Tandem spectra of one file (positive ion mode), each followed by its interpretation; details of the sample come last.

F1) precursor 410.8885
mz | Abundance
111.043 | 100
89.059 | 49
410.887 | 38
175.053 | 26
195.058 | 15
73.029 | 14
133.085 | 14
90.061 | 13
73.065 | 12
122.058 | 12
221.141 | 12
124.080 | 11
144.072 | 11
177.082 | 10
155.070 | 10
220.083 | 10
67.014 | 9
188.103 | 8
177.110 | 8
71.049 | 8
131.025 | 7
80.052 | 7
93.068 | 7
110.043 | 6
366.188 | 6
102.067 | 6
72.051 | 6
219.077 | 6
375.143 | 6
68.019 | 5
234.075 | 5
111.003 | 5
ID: Formula: undetermined. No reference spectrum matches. Elutes at 11.6 min.

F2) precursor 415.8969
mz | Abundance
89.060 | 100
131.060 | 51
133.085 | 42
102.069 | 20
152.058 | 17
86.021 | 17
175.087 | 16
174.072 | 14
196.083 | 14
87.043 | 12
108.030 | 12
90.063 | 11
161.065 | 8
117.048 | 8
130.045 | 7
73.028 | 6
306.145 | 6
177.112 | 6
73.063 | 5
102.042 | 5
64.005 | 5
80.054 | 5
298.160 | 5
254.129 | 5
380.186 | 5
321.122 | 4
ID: Formula: undetermined. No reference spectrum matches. Elutes at 11.6 min.

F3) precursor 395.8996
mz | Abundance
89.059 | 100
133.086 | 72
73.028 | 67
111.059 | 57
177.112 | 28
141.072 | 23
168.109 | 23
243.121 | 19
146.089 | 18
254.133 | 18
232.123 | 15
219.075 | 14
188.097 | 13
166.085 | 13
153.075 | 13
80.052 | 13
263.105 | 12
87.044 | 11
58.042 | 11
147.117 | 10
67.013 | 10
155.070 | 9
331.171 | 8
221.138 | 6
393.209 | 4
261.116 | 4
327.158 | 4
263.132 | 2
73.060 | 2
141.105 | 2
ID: Formula: undetermined. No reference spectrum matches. Elutes at 11.7 min.

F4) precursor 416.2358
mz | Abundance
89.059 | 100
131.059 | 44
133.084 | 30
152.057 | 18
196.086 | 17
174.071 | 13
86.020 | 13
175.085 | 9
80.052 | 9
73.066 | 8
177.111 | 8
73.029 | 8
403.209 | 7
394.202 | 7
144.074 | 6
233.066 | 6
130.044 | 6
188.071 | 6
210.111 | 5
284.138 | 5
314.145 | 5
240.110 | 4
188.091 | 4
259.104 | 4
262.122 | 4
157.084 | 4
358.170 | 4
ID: Formula: undetermined. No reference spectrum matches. Elutes at 11.7 min.

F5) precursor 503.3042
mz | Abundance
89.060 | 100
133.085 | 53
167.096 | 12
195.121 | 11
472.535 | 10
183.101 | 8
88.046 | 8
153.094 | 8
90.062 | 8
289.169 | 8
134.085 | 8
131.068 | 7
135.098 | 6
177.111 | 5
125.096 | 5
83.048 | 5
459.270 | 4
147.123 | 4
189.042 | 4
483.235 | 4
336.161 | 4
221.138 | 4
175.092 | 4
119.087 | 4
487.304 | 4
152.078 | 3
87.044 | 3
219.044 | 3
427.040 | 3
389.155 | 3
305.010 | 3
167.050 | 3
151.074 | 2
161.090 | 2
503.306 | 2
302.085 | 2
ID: [M+H]+ of C22H46O12, probably undecaethylene glycol, OCCOCCOCCOCCOCCOCCOCCOCCOCCOCCOCCO. Likely class: Organooxygen compounds. (p = 0.85). Elutes at 11.7 min.
Candidates for C22H46O12 [M+H]+, with the chance of each: undecaethylene glycol, OCCOCCOCCOCCOCCOCCOCCOCCOCCOCCOCCO: 85%; other: 15%
Peak assignments: m/z 83.048 C5H7O+; m/z 89.060 C4H9O2+; m/z 125.096 C8H13O+; m/z 131.068 C6H11O3+; m/z 133.085 C6H13O3+; m/z 177.111 C8H17O4+; m/z 183.101 C10H15O3+; m/z 195.121 C8H19O5+; m/z 221.138 C10H21O5+; m/z 503.306 C22H47O12+ (precursor)

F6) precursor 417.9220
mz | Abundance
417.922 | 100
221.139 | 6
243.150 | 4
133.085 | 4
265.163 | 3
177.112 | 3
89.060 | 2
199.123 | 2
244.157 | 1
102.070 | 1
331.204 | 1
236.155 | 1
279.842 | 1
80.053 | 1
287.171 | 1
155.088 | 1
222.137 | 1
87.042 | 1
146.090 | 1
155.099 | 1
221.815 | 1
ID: Formula: undetermined. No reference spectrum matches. Elutes at 11.7 min.

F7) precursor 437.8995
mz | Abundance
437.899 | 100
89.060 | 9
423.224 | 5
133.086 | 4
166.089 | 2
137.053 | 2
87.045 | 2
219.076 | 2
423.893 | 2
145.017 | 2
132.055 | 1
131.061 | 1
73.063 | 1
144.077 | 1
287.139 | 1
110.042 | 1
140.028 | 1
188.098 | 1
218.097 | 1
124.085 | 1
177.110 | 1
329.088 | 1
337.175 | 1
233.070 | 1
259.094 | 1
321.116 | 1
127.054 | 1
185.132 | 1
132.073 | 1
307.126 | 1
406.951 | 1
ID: Formula: undetermined. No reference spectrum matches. Elutes at 11.7 min.

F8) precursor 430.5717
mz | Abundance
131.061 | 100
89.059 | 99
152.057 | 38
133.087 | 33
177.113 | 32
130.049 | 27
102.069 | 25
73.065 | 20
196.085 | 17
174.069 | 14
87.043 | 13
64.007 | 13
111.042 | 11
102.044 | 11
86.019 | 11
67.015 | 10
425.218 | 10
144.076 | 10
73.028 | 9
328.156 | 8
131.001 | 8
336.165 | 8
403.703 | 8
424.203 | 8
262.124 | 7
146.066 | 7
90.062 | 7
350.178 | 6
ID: Formula: undetermined. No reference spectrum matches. Elutes at 11.7 min.

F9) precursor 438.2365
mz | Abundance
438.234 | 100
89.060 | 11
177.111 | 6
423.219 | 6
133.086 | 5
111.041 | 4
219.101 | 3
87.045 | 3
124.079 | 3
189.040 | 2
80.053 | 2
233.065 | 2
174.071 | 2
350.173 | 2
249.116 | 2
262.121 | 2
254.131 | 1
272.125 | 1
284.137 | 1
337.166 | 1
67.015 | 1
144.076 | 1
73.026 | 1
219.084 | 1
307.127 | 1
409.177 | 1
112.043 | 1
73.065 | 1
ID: Formula: undetermined. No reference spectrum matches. Elutes at 11.7 min.

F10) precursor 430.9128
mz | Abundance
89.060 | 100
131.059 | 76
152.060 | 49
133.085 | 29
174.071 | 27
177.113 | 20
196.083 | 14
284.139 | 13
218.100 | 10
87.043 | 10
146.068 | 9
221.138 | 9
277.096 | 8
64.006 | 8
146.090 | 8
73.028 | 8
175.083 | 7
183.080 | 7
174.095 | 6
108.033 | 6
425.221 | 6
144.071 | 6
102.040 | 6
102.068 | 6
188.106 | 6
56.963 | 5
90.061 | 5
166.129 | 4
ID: Formula: undetermined. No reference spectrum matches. Elutes at 11.8 min.

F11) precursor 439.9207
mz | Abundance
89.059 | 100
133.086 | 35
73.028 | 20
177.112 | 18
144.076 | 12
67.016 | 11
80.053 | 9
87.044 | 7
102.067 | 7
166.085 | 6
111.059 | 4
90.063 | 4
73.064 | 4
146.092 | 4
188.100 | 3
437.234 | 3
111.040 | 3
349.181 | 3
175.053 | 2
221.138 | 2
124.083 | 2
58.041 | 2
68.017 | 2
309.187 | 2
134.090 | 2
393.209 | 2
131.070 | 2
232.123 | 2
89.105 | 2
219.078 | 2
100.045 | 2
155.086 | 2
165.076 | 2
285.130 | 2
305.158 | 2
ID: Formula: undetermined. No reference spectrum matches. Elutes at 11.8 min.

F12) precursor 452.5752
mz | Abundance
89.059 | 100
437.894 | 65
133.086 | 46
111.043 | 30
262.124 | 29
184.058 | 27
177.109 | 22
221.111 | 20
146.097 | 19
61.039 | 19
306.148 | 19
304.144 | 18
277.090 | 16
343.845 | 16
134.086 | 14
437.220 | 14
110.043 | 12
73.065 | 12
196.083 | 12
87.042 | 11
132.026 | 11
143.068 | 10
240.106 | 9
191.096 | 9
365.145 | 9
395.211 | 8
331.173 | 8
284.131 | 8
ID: Formula: undetermined. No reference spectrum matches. Elutes at 11.8 min.

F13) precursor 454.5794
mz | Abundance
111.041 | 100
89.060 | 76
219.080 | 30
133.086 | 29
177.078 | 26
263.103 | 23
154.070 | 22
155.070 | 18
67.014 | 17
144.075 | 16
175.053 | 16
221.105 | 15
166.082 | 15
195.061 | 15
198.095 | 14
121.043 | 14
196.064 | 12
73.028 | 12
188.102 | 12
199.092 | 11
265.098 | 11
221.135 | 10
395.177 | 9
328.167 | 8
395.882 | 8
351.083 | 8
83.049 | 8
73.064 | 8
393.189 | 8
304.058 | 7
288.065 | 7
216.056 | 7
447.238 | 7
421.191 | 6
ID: Formula: undetermined. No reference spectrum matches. Elutes at 11.8 min.

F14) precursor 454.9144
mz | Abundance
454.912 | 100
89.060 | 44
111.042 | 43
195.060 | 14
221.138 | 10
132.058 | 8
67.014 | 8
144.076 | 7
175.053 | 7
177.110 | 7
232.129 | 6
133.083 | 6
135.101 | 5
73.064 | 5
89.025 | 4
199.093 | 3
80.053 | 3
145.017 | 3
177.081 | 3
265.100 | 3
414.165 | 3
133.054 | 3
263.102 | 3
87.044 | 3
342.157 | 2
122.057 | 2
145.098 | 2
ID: Formula: undetermined. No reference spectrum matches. Elutes at 11.9 min.

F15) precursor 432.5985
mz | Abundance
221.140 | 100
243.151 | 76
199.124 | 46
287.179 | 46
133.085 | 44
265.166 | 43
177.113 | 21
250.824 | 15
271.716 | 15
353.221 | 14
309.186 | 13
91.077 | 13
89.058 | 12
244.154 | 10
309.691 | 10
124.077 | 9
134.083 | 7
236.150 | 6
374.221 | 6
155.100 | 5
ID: Formula: undetermined. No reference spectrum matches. Elutes at 11.9 min.

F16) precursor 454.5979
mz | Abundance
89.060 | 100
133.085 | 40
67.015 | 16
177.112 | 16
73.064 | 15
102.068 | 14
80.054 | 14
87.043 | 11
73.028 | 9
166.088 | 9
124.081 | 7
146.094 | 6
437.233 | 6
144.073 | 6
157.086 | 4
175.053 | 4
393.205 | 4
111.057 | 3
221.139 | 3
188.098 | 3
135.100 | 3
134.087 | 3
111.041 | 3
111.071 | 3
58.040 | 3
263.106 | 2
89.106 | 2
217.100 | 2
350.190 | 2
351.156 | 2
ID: Formula: undetermined. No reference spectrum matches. Elutes at 11.9 min.

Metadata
Species: Mus musculus
Acquired on: 6545 Q-TOF LC/MS
Preparation in this study: BALF extracted with chloroform-methanol-water (1:3:1); Agilent 6545 Q-TOF, Poroshell 120 SB-C18 reversed-phase column, positive ESI mode, MS1 threshold 1E4, MS2 1E3.
This injection: extract: chloroform-methanol-water (1:3:1); health: ARDS; latitude and longitude as deposited: 40.00 N, 83.02 W; material: bronchoalveolar lavage fluid; treatment: ARDS, LPS
Dataset: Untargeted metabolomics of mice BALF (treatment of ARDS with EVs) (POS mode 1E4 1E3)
Keywords: BALF, Mouse, ARDS, lung inflammation, Extracellular vesicles
